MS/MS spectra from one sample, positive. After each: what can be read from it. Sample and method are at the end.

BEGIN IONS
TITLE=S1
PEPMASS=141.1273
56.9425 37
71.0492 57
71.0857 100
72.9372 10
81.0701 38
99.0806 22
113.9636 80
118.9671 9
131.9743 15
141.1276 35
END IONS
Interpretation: C9H17O+; most likely C9H16O as [M+H]+. No structure assigned.
Ranked candidates for C9H16O [M+H]+: 1-Nonen-4-one, C=CCC(=O)CCCCC (18%); 5,6-dimethylhept-2-en-4-one, CC=CC(=O)C(C)C(C)C (5%); 6-methyloct-2-en-4-one, CC=CC(=O)CC(C)CC (4%); none of these (73%)
Fragment ions: m/z 71.0492 C4H7O+ (C5H10 lost); m/z 71.0857 C5H11+ (C4H6O lost); m/z 81.0701 C6H9+ (C3H8O lost); m/z 99.0806 C6H11O+ (C3H6 lost); m/z 141.1276 C9H17O+ precursor

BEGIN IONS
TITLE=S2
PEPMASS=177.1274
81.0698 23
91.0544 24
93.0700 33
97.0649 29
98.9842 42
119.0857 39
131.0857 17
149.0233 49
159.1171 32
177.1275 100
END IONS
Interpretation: The ion is C12H17O+.
Fragment ions: m/z 81.0698 C6H9+ (C6H8O lost); m/z 91.0544 C7H7+ (C5H10O lost); m/z 93.0700 C7H9+ (C5H8O lost); m/z 97.0649 C6H9O+ (C6H8 lost); m/z 119.0857 C9H11+ (C3H6O lost); m/z 131.0857 C10H11+ (C2H6O lost); m/z 159.1171 C12H15+ (H2O lost); m/z 177.1275 C12H17O+ precursor

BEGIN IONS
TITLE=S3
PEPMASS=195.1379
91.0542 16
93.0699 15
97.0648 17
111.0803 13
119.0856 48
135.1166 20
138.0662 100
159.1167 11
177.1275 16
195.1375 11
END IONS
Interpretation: The ion is C12H19O2+.
Fragment ions: m/z 91.0542 C7H7+ (C5H12O2 lost); m/z 93.0699 C7H9+ (C5H10O2 lost); m/z 97.0648 C6H9O+ (C6H10O lost); m/z 111.0803 C7H11O+ (C5H8O lost); m/z 119.0856 C9H11+ (C3H8O2 lost); m/z 135.1166 C10H15+ (C2H4O2 lost); m/z 159.1167 C12H15+ (2 H2O lost); m/z 177.1275 C12H17O+ (H2O lost); m/z 195.1375 C12H19O2+ precursor

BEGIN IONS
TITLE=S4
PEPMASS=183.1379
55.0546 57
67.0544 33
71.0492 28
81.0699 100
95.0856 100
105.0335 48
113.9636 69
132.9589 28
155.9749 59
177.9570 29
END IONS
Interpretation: C11H19O2+; most likely C11H18O2 as [M+H]+. No structure assigned.
Fragment ions: m/z 55.0546 C4H7+ (C7H12O2 lost); m/z 67.0544 C5H7+ (C6H12O2 lost); m/z 71.0492 C4H7O+ (C7H12O lost); m/z 81.0699 C6H9+ (C5H10O2 lost); m/z 95.0856 C7H11+ (C4H8O2 lost)

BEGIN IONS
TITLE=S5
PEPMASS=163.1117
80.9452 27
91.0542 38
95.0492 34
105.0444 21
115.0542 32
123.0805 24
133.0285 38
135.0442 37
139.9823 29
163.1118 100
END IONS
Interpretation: Best ion formula, uncertain: C11H15O+.
Ranked candidates for C11H14O [M+H]+: 4'-Isopropylacetophenone, CC(=O)c1ccc(C(C)C)cc1 (10%); 4-tert-Butylbenzaldehyde, CC(C)(C)c1ccc(C=O)cc1 (5%); none of these (85%)
Fragment ions: m/z 91.0542 C7H7+ (C4H8O lost); m/z 95.0492 C6H7O+ (C5H8 lost); m/z 115.0542 C9H7+ (C2H8O lost); m/z 123.0805 C8H11O+ (C3H4 lost); m/z 163.1118 C11H15O+ precursor

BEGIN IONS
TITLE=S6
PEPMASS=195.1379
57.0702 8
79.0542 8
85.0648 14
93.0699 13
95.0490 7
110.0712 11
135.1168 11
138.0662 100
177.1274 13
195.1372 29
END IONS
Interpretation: C12H19O2+; most likely C12H18O2 as [M+H]+. No structure assigned.

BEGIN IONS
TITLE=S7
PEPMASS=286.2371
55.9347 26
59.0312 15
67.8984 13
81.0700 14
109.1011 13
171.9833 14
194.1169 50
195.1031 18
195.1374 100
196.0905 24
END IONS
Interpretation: By mass alone: 109.1011 C8H13+, 81.0700 C6H9+.

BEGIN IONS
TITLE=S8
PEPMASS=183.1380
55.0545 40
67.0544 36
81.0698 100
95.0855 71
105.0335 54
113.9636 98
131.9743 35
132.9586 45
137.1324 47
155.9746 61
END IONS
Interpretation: The ion is C11H19O2+. Much of the strong signal is not assigned to this ion.

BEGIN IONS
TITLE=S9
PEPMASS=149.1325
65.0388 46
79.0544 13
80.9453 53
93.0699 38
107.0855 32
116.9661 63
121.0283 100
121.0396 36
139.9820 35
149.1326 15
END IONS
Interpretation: Best ion formula, uncertain: C11H17+.

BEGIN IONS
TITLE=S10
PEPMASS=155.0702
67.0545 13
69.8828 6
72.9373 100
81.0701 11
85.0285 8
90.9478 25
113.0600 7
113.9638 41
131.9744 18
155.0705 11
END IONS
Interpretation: The ion is C8H11O3+. Much of the strong signal is not assigned to this ion.

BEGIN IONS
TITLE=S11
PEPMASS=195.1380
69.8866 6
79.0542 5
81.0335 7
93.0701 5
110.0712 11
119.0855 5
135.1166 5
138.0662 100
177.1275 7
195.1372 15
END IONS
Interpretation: The ion is C12H19O2+.

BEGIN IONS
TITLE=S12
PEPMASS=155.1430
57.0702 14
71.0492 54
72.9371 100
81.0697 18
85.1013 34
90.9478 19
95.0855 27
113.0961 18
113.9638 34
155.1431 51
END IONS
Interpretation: C10H19O+; most likely C10H18O as [M+H]+. No structure assigned.
Ranked candidates for C10H18O [M+H]+: dec-3-en-2-one, CCCCCCC=CC(C)=O (36%); dec-2-enal, CCCCCCCC=CC=O (8%); Linalool, C=CC(C)(O)CCC=C(C)C (8%); none of these (48%)
Fragment ions: m/z 57.0702 C4H9+ (C6H10O lost); m/z 71.0492 C4H7O+ (C6H12 lost); m/z 81.0697 C6H9+ (C4H10O lost); m/z 85.1013 C6H13+ (C4H6O lost); m/z 95.0855 C7H11+ (C3H8O lost); m/z 113.0961 C7H13O+ (C3H6 lost); m/z 155.1431 C10H19O+ precursor

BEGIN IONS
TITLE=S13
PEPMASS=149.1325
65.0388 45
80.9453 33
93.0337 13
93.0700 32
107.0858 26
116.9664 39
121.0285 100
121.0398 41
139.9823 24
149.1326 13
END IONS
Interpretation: Best ion formula, uncertain: C11H17+.

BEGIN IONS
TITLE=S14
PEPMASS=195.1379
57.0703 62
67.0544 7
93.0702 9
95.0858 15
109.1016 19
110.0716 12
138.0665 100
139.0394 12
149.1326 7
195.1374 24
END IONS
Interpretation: The ion is C12H19O2+.

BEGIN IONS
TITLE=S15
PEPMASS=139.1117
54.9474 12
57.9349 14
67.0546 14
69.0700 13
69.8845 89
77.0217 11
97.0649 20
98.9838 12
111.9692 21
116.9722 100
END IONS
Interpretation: Best ion formula, uncertain: C9H15O+. Much of the strong signal is not assigned to this ion.

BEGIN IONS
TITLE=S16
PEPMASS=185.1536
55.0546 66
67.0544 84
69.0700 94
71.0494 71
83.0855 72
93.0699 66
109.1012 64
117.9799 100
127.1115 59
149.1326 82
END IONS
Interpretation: The ion is C11H21O2+.
Fragment ions: m/z 55.0546 C4H7+ (C7H14O2 lost); m/z 67.0544 C5H7+ (C6H14O2 lost); m/z 69.0700 C5H9+ (C6H12O2 lost); m/z 71.0494 C4H7O+ (C7H14O lost); m/z 83.0855 C6H11+ (C5H10O2 lost); m/z 93.0699 C7H9+ (C4H12O2 lost); m/z 109.1012 C8H13+ (C3H8O2 lost); m/z 127.1115 C8H15O+ (C3H6O lost); m/z 149.1326 C11H17+ (2 H2O lost)

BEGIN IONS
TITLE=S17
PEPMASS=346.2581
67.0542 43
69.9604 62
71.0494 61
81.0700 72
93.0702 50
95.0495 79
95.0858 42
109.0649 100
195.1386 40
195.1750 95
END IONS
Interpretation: Candidate ion formulas, none certain: C18H36NO5+ (score 0.57, explains 77%). If C18H36NO5+: fragments: 195.1750 C13H23O+, 109.0649 C7H9O+, 95.0858 C7H11+, 95.0495 C6H7O+, 93.0702 C7H9+, 81.0700 C6H9+, 71.0494 C4H7O+, 67.0542 C5H7+.

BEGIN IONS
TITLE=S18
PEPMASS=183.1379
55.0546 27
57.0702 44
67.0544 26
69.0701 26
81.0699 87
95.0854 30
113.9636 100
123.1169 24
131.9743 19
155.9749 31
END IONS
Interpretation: C11H19O2+; most likely C11H18O2 as [M+H]+. No structure assigned.
Fragment ions: m/z 55.0546 C4H7+ (C7H12O2 lost); m/z 57.0702 C4H9+ (C7H10O2 lost); m/z 67.0544 C5H7+ (C6H12O2 lost); m/z 69.0701 C5H9+ (C6H10O2 lost); m/z 81.0699 C6H9+ (C5H10O2 lost); m/z 95.0854 C7H11+ (C4H8O2 lost); m/z 123.1169 C9H15+ (C2H4O2 lost)

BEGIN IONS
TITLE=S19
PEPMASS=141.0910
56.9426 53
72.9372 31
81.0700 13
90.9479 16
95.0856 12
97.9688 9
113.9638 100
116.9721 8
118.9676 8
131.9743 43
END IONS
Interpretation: C8H13O2+; most likely C8H12O2 as [M+H]+. No structure assigned. Much of the strong signal is not assigned to this ion.

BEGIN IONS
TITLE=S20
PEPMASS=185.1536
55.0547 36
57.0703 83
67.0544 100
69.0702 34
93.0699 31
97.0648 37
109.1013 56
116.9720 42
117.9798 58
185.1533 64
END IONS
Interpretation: C11H21O2+; most likely C11H20O2 as [M+H]+. No structure assigned.
Ranked candidates for C11H20O2 [M+H]+: 4-hydroxyundec-3-en-2-one, CCCCCCCC(O)=CC(C)=O (7%); 4-oxoundecanal, CCCCCCCC(=O)CCC=O (4%); none of these (89%)
Fragment ions: m/z 55.0547 C4H7+ (C7H14O2 lost); m/z 57.0703 C4H9+ (C7H12O2 lost); m/z 67.0544 C5H7+ (C6H14O2 lost); m/z 69.0702 C5H9+ (C6H12O2 lost); m/z 93.0699 C7H9+ (C4H12O2 lost); m/z 97.0648 C6H9O+ (C5H12O lost); m/z 109.1013 C8H13+ (C3H8O2 lost); m/z 185.1533 C11H21O2+ precursor

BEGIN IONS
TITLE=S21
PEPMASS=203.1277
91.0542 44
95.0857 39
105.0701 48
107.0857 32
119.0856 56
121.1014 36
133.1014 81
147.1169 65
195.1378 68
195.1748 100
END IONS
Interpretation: C10H19O4+; most likely C10H18O4 as [M+H]+. No structure assigned.
Ranked candidates for C10H18O4 [M+H]+: Sebacic acid, O=C(O)CCCCCCCCC(=O)O (7%); Dibutyl oxalate, CCCCOC(=O)C(=O)OCCCC (3%); none of these (90%)
Fragment ions: m/z 91.0542 C7H7+ (C3H12O4 lost); m/z 95.0857 C7H11+ (C3H8O4 lost); m/z 105.0701 C8H9+ (C2H10O4 lost); m/z 107.0857 C8H11+ (C2H8O4 lost); m/z 119.0856 C9H11+ (CH8O4 lost); m/z 121.1014 C9H13+ (CH6O4 lost)

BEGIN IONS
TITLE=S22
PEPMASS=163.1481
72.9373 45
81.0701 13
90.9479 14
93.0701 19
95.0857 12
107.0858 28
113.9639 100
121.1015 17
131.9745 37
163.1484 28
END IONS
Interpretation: Best ion formula, uncertain: C12H19+. This spectrum alone may not be enough to confirm it. Much of the strong signal is not assigned to this ion.

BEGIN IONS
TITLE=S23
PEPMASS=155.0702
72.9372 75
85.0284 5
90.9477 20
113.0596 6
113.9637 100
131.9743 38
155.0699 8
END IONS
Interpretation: The ion is C8H11O3+. Much of the strong signal is not assigned to this ion.

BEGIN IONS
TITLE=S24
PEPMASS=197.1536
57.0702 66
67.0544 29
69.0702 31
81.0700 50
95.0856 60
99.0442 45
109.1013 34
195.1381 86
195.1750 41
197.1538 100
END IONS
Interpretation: The ion is C12H21O2+.
Fragment ions: m/z 57.0702 C4H9+ (C8H12O2 lost); m/z 67.0544 C5H7+ (C7H14O2 lost); m/z 69.0702 C5H9+ (C7H12O2 lost); m/z 81.0700 C6H9+ (C6H12O2 lost); m/z 95.0856 C7H11+ (C5H10O2 lost); m/z 99.0442 C5H7O2+ (C7H14 lost); m/z 109.1013 C8H13+ (C4H8O2 lost); m/z 197.1538 C12H21O2+ precursor

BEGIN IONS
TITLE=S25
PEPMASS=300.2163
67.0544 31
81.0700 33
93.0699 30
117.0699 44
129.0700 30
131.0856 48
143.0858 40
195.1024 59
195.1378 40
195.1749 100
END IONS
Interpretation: By mass alone: 93.0699 C7H9+, 81.0700 C6H9+, 67.0544 C5H7+.

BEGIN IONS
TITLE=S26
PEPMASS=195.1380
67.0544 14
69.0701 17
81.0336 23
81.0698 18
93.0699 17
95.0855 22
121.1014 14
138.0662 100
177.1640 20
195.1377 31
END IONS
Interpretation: The ion is C12H19O2+.
Fragment ions: m/z 67.0544 C5H7+ (C7H12O2 lost); m/z 69.0701 C5H9+ (C7H10O2 lost); m/z 81.0336 C5H5O+ (C7H14O lost); m/z 81.0698 C6H9+ (C6H10O2 lost); m/z 93.0699 C7H9+ (C5H10O2 lost); m/z 95.0855 C7H11+ (C5H8O2 lost); m/z 121.1014 C9H13+ (C3H6O2 lost); m/z 195.1377 C12H19O2+ precursor

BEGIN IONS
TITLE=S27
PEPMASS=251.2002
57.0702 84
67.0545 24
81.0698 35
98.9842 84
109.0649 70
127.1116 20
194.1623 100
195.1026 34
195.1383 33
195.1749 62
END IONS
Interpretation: Best ion formula, uncertain: C16H27O2+.
Fragment ions: m/z 57.0702 C4H9+ (C12H18O2 lost); m/z 67.0545 C5H7+ (C11H20O2 lost); m/z 81.0698 C6H9+ (C10H18O2 lost); m/z 109.0649 C7H9O+ (C9H18O lost); m/z 127.1116 C8H15O+ (C8H12O lost); m/z 195.1383 C12H19O2+ (C4H8 lost); m/z 195.1749 C13H23O+ (C3H4O lost)

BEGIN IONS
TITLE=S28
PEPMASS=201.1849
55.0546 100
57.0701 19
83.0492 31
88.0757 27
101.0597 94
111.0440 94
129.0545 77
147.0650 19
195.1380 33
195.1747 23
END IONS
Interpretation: C12H25O2+; most likely C12H24O2 as [M+H]+. No structure assigned. Much of the strong signal is not assigned to this ion.

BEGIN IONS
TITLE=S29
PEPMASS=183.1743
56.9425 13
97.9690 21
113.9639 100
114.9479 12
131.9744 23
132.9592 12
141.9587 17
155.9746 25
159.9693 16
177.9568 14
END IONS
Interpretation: C12H23O+; most likely C12H22O as [M+H]+. No structure assigned. Much of the strong signal is not assigned to this ion.

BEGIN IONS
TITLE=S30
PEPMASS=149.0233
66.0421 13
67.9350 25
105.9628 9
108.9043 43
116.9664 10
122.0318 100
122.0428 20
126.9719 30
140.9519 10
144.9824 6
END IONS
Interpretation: Best ion formula, uncertain: C8H5O3+. This spectrum alone may not be enough to confirm it. Much of the strong signal is not assigned to this ion.

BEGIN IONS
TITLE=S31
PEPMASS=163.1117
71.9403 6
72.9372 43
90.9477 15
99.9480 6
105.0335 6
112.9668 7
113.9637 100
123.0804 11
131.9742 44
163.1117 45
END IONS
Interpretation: Best ion formula, uncertain: C11H15O+. Much of the strong signal is not assigned to this ion.

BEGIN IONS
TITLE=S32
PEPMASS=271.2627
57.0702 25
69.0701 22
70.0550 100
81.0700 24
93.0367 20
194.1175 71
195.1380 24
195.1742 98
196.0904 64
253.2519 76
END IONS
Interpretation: Best ion formula, uncertain: C17H35O2+.

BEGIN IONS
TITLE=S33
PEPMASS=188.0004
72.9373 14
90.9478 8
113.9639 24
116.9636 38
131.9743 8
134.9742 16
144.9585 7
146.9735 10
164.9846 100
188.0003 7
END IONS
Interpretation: Reads as inorganic or metal-containing ion.

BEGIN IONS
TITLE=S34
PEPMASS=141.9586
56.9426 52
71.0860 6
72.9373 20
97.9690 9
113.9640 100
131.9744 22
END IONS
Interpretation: Reads as inorganic or metal-containing ion.
